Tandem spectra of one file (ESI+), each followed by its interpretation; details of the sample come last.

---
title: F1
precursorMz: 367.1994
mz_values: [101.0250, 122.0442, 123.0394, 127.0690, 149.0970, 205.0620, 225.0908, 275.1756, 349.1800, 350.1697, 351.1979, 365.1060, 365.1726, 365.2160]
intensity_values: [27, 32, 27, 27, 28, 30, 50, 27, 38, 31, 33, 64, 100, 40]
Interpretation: Fragments with one fitting formula: 149.0970 C10H13O+. RT = 3.8 min

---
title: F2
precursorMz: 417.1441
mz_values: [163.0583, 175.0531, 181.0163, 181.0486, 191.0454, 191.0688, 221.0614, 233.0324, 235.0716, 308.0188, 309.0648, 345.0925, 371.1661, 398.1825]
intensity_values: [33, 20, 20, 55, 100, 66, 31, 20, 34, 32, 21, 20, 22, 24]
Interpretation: Tentative formulas, best first: C22H23F2N2O2S+, score 0.16. RT = 3.8 min

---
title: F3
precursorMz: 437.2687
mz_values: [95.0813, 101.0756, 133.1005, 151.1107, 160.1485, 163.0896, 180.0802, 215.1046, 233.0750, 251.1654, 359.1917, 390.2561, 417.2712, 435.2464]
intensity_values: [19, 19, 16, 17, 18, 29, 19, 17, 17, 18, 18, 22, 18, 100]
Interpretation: No confident match or formula. RT = 3.9 min

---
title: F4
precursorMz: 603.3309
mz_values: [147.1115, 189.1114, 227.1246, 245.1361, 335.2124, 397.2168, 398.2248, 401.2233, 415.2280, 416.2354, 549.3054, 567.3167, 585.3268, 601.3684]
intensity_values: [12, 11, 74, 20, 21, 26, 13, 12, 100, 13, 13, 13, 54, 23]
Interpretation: Ion formula C30H51O12+; adduct and structure open. A better scan would help confirm this. Much of the strong signal is not assigned to this ion. RT = 5.3 min

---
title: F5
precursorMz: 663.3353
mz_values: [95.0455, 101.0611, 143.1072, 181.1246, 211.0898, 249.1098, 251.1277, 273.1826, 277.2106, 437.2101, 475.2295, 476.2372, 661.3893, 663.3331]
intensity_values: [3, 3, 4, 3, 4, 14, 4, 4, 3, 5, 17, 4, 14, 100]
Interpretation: Fragments with one fitting formula: 143.1072 C8H15O2+. RT = 5.6 min

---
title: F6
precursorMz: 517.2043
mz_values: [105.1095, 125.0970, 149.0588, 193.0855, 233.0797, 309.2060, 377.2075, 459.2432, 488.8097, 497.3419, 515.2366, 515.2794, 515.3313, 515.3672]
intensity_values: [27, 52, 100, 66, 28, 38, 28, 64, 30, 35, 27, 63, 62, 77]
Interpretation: Fragments with one fitting formula: 125.0970 C8H13O+. RT = 5.9 min

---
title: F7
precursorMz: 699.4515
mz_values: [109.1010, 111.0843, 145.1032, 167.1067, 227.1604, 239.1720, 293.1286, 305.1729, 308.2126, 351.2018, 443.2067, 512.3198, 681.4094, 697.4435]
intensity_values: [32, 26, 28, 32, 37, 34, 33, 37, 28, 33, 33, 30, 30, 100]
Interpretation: Fragments with one fitting formula: 109.1010 C8H13+. RT = 6.0 min

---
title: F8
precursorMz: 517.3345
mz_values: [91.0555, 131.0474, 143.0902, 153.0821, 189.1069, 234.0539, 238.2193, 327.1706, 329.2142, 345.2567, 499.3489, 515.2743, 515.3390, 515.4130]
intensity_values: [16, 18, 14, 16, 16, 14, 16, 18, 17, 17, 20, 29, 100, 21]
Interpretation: No confident match or formula. RT = 6.1 min

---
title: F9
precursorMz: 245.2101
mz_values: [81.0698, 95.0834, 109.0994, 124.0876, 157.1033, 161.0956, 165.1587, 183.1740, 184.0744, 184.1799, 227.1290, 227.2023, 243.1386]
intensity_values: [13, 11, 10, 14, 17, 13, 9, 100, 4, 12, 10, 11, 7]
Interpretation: C14H29O3+; most likely C14H28O3 as [M+H]+. No structure assigned. Confidence 0.82. RT = 6.4 min.
Annotated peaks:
  81.0698 C6H9+ loss of C8H20O3
  183.1740 C12H23O+ loss of C2H6O2
Possible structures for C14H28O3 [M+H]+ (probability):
  hydroxytetradecanoate, CCCCCCCCCCCC(O)CC(=O)O 0.16
  2-hydroxyethyl dodecanoate, CCCCCCCCCCCC(=O)OCCO 0.10
  COCOC1CCCC(C)(C)C1CCC(C)O 0.03
  not listed 0.71

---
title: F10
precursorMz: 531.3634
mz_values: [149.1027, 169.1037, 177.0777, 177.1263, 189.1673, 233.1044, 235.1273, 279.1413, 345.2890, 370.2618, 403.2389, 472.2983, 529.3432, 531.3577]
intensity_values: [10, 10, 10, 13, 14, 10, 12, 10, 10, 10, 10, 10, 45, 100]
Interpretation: Unassigned. RT = 7.1 min

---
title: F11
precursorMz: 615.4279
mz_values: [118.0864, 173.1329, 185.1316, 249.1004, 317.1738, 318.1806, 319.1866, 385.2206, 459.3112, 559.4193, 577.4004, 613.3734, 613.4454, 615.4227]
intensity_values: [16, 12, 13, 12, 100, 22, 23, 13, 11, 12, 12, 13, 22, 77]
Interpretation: Fragments with one fitting formula: 173.1329 C13H17+, 118.0864 C5H12NO2+. RT = 7.6 min

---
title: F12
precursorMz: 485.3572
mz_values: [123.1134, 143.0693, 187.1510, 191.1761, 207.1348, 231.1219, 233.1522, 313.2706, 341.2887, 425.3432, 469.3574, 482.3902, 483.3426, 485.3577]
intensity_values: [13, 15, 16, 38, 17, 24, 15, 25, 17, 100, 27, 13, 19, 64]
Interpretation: Ion formula probably C31H49O4+. A better scan would help confirm this. RT = 7.6 min

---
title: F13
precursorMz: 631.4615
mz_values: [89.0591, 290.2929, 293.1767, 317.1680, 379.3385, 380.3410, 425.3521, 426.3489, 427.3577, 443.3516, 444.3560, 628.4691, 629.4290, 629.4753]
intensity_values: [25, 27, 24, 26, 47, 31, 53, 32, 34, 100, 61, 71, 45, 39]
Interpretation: Fragments with one fitting formula: 89.0591 C4H9O2+. Commonly read as 89.0591 (polyethylene glycol unit), though other structures fit. RT = 7.9 min

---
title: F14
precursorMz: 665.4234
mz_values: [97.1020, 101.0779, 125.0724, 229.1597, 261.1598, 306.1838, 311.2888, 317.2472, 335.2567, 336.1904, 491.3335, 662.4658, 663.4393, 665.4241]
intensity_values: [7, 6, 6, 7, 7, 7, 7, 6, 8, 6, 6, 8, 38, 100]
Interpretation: Fragments with one fitting formula: 97.1020 C7H13+. RT = 8.0 min

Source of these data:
Species: Homo sapiens
Mass spectrometer: maXis
Preparation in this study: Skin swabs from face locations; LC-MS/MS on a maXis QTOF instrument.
Material: facial skin swab
Time: day 1, 8 hours after first use
Treatment: Colgate facial cleanser
Dataset: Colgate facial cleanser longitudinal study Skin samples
